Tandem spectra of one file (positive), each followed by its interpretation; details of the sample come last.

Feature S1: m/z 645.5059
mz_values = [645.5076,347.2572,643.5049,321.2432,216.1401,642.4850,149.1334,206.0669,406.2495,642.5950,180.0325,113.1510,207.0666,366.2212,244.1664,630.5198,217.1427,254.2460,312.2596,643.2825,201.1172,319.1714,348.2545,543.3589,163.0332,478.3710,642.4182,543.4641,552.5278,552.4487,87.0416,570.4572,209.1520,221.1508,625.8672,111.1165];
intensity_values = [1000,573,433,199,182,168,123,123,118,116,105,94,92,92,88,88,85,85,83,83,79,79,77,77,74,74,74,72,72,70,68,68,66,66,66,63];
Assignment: Best ion formula, uncertain: C38H70NaO6+. A better scan would help confirm this. tR 710 s.

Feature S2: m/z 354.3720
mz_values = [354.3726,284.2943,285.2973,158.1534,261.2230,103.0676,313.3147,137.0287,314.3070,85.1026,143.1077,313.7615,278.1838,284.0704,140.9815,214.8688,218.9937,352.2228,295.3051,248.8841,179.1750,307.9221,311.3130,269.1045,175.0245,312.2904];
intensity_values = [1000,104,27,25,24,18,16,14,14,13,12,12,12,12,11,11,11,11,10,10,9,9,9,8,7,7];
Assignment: Likely formula C23H47NO ([M+H]+, ion C23H48NO+). tR 711 s.

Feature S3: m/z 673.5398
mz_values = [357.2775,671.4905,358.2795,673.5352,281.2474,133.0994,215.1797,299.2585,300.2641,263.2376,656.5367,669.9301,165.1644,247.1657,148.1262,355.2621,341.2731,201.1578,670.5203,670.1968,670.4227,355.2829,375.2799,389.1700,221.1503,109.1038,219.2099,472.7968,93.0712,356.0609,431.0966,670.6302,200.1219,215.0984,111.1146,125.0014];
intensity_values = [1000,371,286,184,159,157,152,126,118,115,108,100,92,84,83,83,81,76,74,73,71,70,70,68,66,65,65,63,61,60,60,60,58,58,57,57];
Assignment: Best ion formula, uncertain: C42H73O6+. Estimated probability 0.60. tR 712 s.
Peaks:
215.1797: C16H23+
219.2099: C16H27+
281.2474: C18H33O2+
355.2621: C24H35O2+
355.2829: C21H39O4+
357.2775: C24H37O2+
656.5367: C42H72O5+•
673.5352: precursor

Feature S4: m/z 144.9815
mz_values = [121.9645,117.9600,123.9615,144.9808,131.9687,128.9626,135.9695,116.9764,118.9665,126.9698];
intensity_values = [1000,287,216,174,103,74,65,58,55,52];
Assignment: Likely inorganic or metal-containing ion. Estimated probability 0.80. tR 720 s.

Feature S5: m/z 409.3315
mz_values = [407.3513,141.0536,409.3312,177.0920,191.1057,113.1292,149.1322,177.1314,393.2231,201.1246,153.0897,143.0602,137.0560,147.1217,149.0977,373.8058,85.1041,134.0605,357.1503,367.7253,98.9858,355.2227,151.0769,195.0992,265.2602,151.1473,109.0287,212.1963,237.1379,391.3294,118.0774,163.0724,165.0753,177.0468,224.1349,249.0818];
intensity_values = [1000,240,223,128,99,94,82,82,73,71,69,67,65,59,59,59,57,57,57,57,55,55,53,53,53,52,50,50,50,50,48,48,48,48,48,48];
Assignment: Small ions: 151.1473 C11H19+, 149.1322 C11H17+, 143.0602 C9H7N2+. tR 722 s.

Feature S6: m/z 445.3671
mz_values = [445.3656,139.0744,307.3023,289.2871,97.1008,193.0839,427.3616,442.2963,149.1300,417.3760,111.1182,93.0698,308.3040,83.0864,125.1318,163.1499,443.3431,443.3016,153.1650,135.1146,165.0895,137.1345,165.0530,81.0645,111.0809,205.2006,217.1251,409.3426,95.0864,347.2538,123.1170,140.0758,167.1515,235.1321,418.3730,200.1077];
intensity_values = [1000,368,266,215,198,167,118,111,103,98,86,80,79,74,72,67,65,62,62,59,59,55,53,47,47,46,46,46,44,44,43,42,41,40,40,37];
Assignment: Best ion formula, uncertain: C29H49O3+. A better scan would help confirm this. tR 724 s.

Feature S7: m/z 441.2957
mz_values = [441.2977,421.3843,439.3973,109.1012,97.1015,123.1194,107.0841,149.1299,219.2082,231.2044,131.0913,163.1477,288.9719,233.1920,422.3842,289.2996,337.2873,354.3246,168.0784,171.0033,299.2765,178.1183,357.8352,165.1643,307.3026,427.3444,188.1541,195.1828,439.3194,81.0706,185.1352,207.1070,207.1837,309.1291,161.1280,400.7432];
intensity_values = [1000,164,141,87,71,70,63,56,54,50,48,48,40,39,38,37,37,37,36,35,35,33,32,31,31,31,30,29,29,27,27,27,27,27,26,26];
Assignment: Ion formula C26H42NaO4+; adduct and structure open. This ion alone may not settle the call. tR 726 s.

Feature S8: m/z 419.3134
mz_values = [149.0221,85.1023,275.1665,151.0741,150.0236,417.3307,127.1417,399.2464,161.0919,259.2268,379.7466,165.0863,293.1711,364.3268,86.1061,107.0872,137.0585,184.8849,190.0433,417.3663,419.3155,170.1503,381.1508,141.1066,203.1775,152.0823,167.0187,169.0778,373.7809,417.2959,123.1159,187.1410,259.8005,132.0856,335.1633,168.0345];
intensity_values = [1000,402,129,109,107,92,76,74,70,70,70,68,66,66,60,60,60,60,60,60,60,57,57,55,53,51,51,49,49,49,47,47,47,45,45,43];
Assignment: Likely formula C26H42O4 ([M+H]+, ion C26H43O4+). A better scan would help confirm this. Estimated probability 0.79. tR 727 s.
Peaks:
123.1159: C9H15+
137.0585: C8H9O2+
149.0221: C8H5O3+
151.0741: C9H11O2+
259.2268: C15H31O3+
419.3155: precursor
Chance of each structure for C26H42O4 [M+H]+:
Diisononyl phthalate, CC(C)CCCCCCOC(=O)c1ccccc1C(=O)OCCCCCCC(C)C (23%)
Octyl decyl phthalate, CCCCCCCCCCOC(=O)c1ccccc1C(=O)OCCCCCCCC (6%)
bis(4,5,5-trimethylhexyl) benzene-1,2-dicarboxylate, CC(CCCOC(=O)c1ccccc1C(=O)OCCCC(C)C(C)(C)C)C(C)(C)C (4%)
bis(4,5-dimethylheptyl) benzene-1,2-dicarboxylate, CCC(C)C(C)CCCOC(=O)c1ccccc1C(=O)OCCCC(C)C(C)CC (4%)
bis(3,4,4-trimethylhexyl) benzene-1,2-dicarboxylate, CCC(C)(C)C(C)CCOC(=O)c1ccccc1C(=O)OCCC(C)C(C)(C)CC (4%)
other (59%)

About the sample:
Organism or sample type: Mus musculus
Acquired on: Bruker impact HD (Q-TOF)
Material: feces
Time: embryonic day 17.5
Data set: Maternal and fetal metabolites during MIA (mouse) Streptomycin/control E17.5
